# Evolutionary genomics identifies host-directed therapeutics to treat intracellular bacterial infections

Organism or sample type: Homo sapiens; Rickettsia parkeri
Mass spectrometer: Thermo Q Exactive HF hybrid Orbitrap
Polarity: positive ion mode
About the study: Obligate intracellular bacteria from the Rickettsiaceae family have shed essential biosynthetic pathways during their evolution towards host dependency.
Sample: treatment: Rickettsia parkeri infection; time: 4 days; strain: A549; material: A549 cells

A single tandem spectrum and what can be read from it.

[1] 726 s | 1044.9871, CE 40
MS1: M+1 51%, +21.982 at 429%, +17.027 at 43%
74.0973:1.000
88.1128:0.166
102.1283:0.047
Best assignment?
Ion formula C67H130NO6+; adduct and structure open. Likely class: Glycerolipids. A better scan would help confirm this. Confidence 0.96.
